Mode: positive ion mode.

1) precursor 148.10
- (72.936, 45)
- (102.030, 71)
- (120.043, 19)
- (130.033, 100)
Reads as inorganic or metal-containing ion. This scan alone may not settle the call. Confidence 0.78. tR 3.5 min.

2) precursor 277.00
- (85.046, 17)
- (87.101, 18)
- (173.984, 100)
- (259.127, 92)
Reads as inorganic or metal-containing ion. This scan alone may not settle the call. Confidence 0.78. tR 3.5 min.

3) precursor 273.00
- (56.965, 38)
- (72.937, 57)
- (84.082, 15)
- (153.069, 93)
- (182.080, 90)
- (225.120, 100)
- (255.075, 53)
Reads as inorganic or metal-containing ion. This scan alone may not settle the call. Confidence 0.78. tR 3.5 min.

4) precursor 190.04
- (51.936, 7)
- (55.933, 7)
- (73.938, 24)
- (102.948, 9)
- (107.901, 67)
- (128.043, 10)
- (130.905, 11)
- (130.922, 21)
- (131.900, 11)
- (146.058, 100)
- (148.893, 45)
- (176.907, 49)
Reads as inorganic or metal-containing ion. This scan alone may not settle the call. Confidence 0.78. tR 3.5 min.

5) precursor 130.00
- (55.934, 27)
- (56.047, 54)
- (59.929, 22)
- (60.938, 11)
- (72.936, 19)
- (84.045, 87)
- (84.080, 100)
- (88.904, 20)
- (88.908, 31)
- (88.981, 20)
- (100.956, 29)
Reads as inorganic or metal-containing ion. This scan alone may not settle the call. Confidence 0.78. tR 3.5 min.

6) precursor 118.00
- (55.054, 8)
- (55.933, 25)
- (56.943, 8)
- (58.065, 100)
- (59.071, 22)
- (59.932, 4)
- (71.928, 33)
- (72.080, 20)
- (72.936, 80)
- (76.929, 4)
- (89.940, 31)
Reads as inorganic or metal-containing ion. Confidence 0.80. tR 3.5 min.

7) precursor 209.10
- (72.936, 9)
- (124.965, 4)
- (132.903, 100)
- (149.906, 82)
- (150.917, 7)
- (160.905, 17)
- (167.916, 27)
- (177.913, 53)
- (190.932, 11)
Reads as inorganic or metal-containing ion. Confidence 0.80. tR 3.5 min.

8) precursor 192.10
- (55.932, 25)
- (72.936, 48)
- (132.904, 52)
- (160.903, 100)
Reads as inorganic or metal-containing ion. Confidence 0.80. The spectrum may be mixed. tR 3.5 min.

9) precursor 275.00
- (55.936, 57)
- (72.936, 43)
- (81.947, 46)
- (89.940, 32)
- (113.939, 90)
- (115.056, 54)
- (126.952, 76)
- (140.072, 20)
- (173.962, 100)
Reads as inorganic or metal-containing ion. This scan alone may not settle the call. Confidence 0.78. tR 3.5 min.

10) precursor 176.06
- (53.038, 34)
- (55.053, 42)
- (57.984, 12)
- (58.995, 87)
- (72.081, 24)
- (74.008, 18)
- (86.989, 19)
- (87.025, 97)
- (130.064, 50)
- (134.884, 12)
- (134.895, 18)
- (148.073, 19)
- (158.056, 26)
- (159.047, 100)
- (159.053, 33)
Reads as inorganic or metal-containing ion. This scan alone may not settle the call. Confidence 0.78. tR 3.5 min.

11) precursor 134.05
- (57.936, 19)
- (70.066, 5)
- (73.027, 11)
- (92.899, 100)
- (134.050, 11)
Reads as inorganic or metal-containing ion. This scan alone may not settle the call. Confidence 0.78. tR 3.5 min.

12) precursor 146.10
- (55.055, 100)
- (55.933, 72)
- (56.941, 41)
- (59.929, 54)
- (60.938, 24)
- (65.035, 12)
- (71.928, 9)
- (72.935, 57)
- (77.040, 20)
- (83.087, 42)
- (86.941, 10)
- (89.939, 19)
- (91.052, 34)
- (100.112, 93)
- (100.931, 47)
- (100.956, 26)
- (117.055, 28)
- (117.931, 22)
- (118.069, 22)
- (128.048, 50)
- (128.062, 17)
Reads as inorganic or metal-containing ion. This scan alone may not settle the call. Confidence 0.78. tR 3.5 min.

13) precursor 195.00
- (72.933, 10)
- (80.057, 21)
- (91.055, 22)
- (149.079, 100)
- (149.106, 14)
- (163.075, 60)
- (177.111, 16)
Reads as inorganic or metal-containing ion. This scan alone may not settle the call. Confidence 0.78. tR 3.5 min.

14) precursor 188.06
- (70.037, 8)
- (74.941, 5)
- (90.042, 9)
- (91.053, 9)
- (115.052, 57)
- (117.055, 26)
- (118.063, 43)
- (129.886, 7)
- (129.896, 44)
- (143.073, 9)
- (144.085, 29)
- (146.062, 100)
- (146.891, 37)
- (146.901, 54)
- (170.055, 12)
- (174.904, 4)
Reads as inorganic or metal-containing ion. This scan alone may not settle the call. Confidence 0.78. tR 3.5 min.

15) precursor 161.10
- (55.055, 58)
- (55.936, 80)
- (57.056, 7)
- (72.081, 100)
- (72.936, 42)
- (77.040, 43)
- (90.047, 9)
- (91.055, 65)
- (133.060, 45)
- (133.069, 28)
Reads as inorganic or metal-containing ion. This scan alone may not settle the call. Confidence 0.78. tR 3.5 min.

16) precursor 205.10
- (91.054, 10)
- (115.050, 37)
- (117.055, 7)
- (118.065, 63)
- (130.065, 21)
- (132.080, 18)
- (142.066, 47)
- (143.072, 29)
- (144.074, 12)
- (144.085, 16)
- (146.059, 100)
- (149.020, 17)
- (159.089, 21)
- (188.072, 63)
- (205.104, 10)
Low-mass fragments fit 115.050 C4H7N2O2+. No confident formula. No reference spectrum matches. tR 3.5 min.

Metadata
Species: Mus musculus
Acquired on: ABI Sciex 5600 TripleTOF
Study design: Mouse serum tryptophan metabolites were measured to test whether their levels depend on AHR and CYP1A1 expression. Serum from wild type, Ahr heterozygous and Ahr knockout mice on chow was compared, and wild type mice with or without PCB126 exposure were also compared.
Treatment: none (chow diet)
Material: serum
Genotype: wild type
Sample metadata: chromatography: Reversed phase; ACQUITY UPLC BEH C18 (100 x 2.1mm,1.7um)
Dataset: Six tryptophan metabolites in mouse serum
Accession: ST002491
